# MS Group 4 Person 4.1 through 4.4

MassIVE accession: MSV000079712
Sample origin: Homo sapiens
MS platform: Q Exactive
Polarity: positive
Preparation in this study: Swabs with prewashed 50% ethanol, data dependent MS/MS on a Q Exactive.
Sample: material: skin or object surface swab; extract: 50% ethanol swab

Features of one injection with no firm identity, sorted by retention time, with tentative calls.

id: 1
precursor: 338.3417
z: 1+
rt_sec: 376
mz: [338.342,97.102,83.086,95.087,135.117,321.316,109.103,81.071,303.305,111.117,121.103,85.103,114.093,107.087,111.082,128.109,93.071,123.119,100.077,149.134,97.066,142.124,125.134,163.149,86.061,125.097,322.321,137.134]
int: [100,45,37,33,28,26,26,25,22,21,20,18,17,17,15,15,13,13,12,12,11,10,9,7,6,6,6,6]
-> Likely formula C22H43NO ([M+H]+, ion C22H44NO+). A better scan would help confirm this. Estimated probability 0.89.
Peak assignments: 81.071 C6H9+; 83.086 C6H11+; 86.061 C4H8NO+; 97.102 C7H13+; 111.082 C7H11O+; 111.117 C8H15+; 125.097 C8H13O+; 125.134 C9H17+; 135.117 C10H15+; 142.124 C8H16NO+; 163.149 C12H19+; 303.305 C22H39+; 321.316 C22H41O+; 338.342 precursor

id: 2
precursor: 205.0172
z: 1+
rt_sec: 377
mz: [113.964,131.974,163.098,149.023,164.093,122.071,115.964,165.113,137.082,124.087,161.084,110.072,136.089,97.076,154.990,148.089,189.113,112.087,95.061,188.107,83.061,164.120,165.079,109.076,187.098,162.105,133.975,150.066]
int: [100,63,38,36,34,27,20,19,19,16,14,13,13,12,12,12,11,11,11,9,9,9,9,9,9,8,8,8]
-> Likely iron adduct ion: FeC7H9N4+. A better scan would help confirm this. Estimated probability 0.75.

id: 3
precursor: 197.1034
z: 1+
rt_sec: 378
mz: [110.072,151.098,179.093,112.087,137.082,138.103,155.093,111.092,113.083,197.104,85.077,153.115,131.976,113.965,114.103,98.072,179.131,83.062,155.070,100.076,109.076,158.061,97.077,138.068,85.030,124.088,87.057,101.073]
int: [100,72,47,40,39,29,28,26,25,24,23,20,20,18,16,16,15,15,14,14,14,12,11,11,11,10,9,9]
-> Likely formula C8H12N4O2 ([M+H]+, ion C8H13N4O2+). Estimated probability 0.84.
Peak assignments: 85.077 C4H9N2+; 98.072 C4H8N3+; 100.076 C5H10NO+; 109.076 C6H9N2+; 110.072 C5H8N3+; 111.092 C6H11N2+; 112.087 C5H10N3+; 113.083 C4H9N4+; 114.103 C5H12N3+; 137.082 C6H9N4+; 138.103 C7H12N3+; 151.098 C7H11N4+; 155.070 C6H9N3O2+•; 155.093 C6H11N4O+; 179.093 C8H11N4O+; 197.104 precursor
Structure candidates for C8H12N4O2 [M+H]+, most likely first: 2-acetamido-3-(1H-imidazol-5-yl)propanamide, CC(=O)NC(Cc1cnc[nH]1)C(N)=O (9%); N-acetyl-2-amino-3-(1H-imidazol-5-yl)propanamide, CC(=O)NC(=O)C(N)Cc1cnc[nH]1 (6%); CC(=N)NC(Cc1cnc[nH]1)C(=O)O (in silico) (3%); other (82%)

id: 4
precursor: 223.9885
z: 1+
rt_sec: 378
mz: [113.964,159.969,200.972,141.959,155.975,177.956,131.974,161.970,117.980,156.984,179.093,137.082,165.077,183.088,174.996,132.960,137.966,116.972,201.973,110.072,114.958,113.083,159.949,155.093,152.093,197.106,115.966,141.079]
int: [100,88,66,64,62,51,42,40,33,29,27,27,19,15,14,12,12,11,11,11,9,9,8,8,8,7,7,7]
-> Likely inorganic or metal-containing ion. Estimated probability 0.80.

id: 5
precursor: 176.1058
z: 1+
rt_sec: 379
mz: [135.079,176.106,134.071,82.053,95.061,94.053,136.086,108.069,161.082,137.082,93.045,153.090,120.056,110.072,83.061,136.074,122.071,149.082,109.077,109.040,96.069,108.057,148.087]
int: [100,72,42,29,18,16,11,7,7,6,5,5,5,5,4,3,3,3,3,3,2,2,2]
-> Fragments with one fitting formula: 134.071 C7H8N3+, 120.056 C6H6N3+, 110.072 C5H8N3+. No confident formula. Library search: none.

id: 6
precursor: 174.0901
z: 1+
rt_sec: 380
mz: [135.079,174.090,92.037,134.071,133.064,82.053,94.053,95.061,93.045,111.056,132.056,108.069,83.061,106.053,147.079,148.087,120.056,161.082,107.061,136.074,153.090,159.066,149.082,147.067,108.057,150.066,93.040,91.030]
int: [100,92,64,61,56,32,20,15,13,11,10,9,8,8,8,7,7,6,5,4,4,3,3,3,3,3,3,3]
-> Fragments with one fitting formula: 134.071 C7H8N3+, 132.056 C7H6N3+, 120.056 C6H6N3+, 107.061 C6H7N2+. No confident formula. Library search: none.

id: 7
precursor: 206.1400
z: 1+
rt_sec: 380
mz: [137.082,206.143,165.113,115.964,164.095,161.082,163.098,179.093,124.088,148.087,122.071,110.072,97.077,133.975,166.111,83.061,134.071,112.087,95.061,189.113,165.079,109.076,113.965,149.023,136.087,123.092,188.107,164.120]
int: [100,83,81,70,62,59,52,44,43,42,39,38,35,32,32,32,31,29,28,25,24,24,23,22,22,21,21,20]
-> Neutral losses: NH3 to 189.113, C2H7N to 161.082. Fragments with one fitting formula: 136.087 C7H10N3+, 134.071 C7H8N3+, 123.092 C7H11N2+, 122.071 C6H8N3+, 112.087 C5H10N3+, 110.072 C5H8N3+, 109.076 C6H9N2+, 97.077 C5H9N2+, 95.061 C5H7N2+, 83.061 C4H7N2+. No confident formula. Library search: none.

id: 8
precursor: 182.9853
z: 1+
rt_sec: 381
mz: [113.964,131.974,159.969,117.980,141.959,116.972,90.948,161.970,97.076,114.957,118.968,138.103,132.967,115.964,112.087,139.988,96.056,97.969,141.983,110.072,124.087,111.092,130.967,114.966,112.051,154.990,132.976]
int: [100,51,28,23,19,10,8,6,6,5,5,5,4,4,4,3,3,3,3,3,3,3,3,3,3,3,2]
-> Likely inorganic or metal-containing ion. Estimated probability 0.80.

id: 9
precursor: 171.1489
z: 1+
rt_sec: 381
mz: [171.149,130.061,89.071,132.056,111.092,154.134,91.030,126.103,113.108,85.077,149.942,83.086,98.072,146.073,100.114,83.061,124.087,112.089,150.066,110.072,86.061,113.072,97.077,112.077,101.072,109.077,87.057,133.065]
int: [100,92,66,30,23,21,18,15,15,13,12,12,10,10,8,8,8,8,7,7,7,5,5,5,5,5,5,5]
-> Best ion formula, uncertain: C9H19N2O+. This spectrum alone may not be enough to confirm it.

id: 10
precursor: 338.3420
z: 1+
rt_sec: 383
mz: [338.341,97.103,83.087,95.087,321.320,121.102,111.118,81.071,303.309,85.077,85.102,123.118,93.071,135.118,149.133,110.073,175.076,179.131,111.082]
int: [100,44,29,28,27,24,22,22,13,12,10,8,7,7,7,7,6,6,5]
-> The ion is C22H44NO+. A better scan would help confirm this.

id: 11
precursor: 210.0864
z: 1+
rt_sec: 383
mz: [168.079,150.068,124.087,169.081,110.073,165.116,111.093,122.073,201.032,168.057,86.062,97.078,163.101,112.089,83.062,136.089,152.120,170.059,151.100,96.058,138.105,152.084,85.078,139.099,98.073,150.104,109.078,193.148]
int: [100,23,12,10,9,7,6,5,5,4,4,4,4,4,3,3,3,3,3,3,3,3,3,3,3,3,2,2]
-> Best ion formula, uncertain: C9H12N3O3+.

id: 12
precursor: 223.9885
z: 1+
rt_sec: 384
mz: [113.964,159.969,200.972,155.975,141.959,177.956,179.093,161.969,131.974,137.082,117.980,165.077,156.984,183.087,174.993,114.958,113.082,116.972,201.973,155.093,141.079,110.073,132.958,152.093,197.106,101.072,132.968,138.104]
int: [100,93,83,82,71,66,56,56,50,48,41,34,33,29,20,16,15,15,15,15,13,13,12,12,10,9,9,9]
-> Likely inorganic or metal-containing ion. Estimated probability 0.80.

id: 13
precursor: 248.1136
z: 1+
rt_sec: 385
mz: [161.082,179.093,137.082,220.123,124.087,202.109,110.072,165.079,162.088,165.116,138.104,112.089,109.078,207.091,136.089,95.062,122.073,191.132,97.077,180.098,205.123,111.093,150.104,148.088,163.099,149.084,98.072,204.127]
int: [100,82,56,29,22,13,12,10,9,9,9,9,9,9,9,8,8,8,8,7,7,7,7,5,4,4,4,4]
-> Neutral losses: CH2O2 to 202.109. Fragments with one fitting formula: 124.087 C6H10N3+, 111.093 C6H11N2+, 110.072 C5H8N3+. No confident formula. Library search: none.

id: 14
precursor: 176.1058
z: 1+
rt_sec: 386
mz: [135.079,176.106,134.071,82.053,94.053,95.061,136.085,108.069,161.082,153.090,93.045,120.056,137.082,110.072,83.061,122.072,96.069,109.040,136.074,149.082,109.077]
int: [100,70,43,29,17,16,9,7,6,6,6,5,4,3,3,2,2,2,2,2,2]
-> Fragments with one fitting formula: 134.071 C7H8N3+, 120.056 C6H6N3+. No confident formula. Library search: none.

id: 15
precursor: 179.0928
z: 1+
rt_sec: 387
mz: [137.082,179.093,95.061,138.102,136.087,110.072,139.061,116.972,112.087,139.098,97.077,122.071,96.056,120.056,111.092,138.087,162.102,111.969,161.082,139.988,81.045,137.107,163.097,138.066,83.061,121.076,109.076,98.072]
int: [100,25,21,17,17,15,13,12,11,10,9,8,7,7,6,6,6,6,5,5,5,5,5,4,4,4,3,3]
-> Likely formula C8H10N4O ([M+H]+, ion C8H11N4O+). Estimated probability 0.83.
Peak assignments: 81.045 C4H5N2+; 95.061 C5H7N2+; 96.056 C4H6N3+; 97.077 C5H9N2+; 110.072 C5H8N3+; 111.092 C6H11N2+; 112.087 C5H10N3+; 120.056 C6H6N3+; 122.071 C6H8N3+; 136.087 C7H10N3+; 137.082 C6H9N4+; 138.066 C6H8N3O+; 139.061 C5H7N4O+; 161.082 C8H9N4+; 179.093 precursor

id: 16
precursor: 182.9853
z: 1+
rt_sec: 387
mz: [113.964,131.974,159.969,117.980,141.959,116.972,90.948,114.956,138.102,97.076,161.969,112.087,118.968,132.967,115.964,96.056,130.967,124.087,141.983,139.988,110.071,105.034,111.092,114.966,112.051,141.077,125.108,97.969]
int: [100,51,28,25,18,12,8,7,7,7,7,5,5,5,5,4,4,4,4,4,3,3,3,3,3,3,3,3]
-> Likely inorganic or metal-containing ion. Estimated probability 0.80.

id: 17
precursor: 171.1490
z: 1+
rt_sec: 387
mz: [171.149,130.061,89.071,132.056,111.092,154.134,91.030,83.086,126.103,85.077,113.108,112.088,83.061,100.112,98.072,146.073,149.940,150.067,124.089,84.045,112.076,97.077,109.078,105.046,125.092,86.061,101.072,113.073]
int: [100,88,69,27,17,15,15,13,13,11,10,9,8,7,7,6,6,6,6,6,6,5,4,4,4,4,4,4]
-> Best ion formula, uncertain: C9H19N2O+. This spectrum alone may not be enough to confirm it.

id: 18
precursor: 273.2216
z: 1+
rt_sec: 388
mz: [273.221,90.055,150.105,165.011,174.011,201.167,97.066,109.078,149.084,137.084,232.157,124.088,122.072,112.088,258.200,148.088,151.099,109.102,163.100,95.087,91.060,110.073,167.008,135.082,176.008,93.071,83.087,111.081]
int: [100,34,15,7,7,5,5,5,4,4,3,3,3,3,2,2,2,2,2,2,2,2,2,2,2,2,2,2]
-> Best ion formula, uncertain: C19H29O+. A better scan would help confirm this.

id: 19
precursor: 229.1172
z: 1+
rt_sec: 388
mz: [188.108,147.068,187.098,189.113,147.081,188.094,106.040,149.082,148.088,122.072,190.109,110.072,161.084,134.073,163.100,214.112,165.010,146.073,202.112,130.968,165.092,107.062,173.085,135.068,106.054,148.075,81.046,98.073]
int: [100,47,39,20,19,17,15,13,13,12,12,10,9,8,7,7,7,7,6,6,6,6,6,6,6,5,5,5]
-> Fragments with one fitting formula: 122.072 C6H8N3+, 110.072 C5H8N3+, 106.040 C5H4N3+. No confident formula. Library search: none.
